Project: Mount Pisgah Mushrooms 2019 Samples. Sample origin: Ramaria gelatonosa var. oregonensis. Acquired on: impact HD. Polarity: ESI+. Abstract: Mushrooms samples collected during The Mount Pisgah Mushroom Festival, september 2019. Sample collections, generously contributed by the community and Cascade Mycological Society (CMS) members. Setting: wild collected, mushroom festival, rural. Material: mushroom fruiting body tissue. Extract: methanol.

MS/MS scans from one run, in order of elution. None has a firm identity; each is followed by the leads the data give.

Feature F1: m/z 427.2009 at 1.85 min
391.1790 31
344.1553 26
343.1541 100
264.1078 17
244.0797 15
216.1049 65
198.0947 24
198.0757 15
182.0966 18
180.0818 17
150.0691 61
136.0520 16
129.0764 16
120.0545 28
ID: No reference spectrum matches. Formula: undetermined. Neutral losses: 2 H2O to 391.1790.

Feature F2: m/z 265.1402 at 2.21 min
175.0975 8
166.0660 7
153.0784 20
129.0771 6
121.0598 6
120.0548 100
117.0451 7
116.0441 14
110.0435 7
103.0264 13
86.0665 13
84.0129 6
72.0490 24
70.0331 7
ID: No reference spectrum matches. Formula: undetermined. By mass alone: 120.0548 C6H6N3+.

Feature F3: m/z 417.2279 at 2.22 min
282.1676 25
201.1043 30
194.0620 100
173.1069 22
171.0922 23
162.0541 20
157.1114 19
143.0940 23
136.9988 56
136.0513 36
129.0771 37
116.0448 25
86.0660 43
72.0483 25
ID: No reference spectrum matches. Formula: undetermined. By mass alone: 173.1069 C11H13N2+.

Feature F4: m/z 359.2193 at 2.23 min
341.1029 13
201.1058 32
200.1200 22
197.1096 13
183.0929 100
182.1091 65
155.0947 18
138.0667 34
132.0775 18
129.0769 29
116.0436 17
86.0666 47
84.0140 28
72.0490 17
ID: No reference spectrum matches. Formula: undetermined.

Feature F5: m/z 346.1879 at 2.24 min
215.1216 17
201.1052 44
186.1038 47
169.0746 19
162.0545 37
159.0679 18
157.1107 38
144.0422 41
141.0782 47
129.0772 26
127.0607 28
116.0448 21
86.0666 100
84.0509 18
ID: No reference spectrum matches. Formula: undetermined.

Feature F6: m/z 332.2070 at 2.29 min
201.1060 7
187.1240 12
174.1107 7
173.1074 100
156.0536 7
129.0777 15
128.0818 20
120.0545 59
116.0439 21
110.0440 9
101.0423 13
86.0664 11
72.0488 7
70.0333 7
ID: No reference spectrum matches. Formula: undetermined. By mass alone: 173.1074 C11H13N2+, 128.0818 C5H10N3O+.

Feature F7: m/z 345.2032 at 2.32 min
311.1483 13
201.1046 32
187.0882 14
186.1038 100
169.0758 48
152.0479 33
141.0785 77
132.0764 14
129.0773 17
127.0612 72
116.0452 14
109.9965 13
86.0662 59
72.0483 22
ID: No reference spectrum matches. Formula: undetermined.

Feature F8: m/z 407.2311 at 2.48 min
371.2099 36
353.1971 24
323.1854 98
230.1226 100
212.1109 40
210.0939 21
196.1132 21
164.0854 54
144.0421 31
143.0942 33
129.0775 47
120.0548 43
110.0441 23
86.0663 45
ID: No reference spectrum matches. Formula: undetermined. Neutral losses: 2 H2O to 371.2099, 3 H2O to 353.1971. By mass alone: 120.0548 C6H6N3+.

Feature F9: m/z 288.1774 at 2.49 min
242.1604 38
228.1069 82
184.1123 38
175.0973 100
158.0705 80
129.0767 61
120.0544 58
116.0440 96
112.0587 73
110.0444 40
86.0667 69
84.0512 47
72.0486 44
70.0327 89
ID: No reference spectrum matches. Formula: undetermined.

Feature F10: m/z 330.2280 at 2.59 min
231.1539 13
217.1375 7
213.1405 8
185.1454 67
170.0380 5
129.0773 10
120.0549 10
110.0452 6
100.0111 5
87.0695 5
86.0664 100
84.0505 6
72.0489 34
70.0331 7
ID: Best ion formula, uncertain: C17H32NO5+. A better scan would help confirm this. Some main peaks are unassigned, so the spectrum may be mixed.

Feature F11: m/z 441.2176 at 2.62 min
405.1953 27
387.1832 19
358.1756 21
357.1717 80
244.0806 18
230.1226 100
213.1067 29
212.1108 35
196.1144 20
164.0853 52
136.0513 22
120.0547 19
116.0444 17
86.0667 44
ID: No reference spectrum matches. Formula: undetermined. Neutral losses: 2 H2O to 405.1953, 3 H2O to 387.1832.

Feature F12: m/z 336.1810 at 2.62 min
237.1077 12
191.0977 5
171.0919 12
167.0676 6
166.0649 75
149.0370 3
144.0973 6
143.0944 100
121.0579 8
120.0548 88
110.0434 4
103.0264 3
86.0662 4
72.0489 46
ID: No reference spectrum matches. Formula: undetermined. By mass alone: 171.0919 C11H11N2+, 120.0548 C6H6N3+.

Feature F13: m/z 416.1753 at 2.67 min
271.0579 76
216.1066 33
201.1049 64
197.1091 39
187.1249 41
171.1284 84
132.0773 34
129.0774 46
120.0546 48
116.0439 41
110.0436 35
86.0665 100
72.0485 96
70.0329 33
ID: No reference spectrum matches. Formula: undetermined.

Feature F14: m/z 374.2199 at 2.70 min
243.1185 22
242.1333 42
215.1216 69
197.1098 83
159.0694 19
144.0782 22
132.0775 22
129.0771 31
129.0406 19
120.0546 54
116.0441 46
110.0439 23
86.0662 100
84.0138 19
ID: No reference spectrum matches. Formula: undetermined.

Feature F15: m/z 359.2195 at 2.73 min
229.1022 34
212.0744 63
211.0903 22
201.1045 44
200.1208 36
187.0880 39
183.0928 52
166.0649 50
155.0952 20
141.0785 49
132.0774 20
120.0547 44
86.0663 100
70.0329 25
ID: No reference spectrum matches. Formula: undetermined. By mass alone: 120.0547 C6H6N3+.

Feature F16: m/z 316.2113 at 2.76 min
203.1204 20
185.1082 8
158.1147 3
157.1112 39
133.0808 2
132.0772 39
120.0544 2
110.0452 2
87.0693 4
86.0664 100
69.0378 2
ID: Best ion formula, uncertain: C16H30NO5+. A better scan would help confirm this. Some main peaks are unassigned, so the spectrum may be mixed.

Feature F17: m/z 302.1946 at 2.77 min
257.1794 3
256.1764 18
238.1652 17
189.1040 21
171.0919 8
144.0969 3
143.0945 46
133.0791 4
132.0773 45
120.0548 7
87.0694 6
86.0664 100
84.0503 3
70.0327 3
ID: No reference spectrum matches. Formula: undetermined. By mass alone: 120.0548 C6H6N3+.

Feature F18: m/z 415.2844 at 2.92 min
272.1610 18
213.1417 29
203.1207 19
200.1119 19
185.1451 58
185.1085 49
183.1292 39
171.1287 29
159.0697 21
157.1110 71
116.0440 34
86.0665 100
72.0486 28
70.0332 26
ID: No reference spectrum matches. Formula: undetermined.

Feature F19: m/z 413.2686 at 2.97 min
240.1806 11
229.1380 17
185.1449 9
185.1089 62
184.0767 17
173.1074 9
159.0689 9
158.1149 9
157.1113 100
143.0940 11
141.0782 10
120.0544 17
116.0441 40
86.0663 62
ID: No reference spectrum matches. Formula: undetermined. By mass alone: 173.1074 C11H13N2+.

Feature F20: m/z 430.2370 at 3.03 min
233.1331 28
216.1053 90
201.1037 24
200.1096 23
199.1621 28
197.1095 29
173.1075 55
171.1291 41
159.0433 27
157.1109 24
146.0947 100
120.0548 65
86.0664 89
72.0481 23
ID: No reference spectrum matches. Formula: undetermined. By mass alone: 173.1075 C11H13N2+, 120.0548 C6H6N3+.

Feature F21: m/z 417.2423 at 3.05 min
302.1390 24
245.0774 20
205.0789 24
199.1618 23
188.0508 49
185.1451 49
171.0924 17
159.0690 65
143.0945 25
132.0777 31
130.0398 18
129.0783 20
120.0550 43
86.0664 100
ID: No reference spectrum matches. Formula: undetermined. By mass alone: 130.0398 C7H4N3+, 120.0550 C6H6N3+.

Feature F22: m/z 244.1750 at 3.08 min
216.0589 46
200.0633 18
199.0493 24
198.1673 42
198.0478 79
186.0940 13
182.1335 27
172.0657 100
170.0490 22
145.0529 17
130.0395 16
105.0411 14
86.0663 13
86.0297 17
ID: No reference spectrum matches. Formula: undetermined.

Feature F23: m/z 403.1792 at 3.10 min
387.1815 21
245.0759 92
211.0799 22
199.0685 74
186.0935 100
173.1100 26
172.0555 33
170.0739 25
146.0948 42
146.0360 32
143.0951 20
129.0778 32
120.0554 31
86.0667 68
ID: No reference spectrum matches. Formula: undetermined. By mass alone: 120.0554 C6H6N3+.

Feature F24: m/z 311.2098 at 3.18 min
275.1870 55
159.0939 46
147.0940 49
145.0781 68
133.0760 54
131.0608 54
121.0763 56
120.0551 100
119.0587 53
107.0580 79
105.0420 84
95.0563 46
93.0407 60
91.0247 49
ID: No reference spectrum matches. Formula: undetermined. Neutral losses: 2 H2O to 275.1870. By mass alone: 133.0760 C8H9N2+, 131.0608 C8H7N2+, 121.0763 C7H9N2+.

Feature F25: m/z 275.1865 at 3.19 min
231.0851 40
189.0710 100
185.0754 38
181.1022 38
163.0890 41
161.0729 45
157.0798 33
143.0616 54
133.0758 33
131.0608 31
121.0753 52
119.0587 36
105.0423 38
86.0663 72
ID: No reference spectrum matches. Formula: undetermined. By mass alone: 133.0758 C8H9N2+, 131.0608 C8H7N2+, 121.0753 C7H9N2+.

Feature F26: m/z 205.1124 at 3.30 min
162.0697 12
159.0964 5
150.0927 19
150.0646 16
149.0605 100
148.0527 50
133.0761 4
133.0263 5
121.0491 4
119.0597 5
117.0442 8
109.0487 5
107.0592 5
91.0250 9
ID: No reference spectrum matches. Formula: undetermined.

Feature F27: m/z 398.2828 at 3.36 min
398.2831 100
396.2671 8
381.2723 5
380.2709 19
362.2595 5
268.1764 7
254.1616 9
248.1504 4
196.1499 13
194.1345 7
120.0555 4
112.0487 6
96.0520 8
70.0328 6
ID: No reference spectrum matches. Formula: undetermined. Neutral losses: H2O to 380.2709, 2 H2O to 362.2595. By mass alone: 120.0555 C6H6N3+.

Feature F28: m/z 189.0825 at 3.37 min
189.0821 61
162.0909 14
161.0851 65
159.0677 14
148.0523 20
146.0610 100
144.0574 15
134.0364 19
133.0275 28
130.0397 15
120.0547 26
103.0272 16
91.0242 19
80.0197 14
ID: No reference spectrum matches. Formula: undetermined.

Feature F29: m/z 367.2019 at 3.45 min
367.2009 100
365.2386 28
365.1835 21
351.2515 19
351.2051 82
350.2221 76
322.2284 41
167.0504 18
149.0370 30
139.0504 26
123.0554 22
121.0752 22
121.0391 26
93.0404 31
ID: Best ion formula, uncertain: C22H27N2O3+. A better scan would help confirm this.
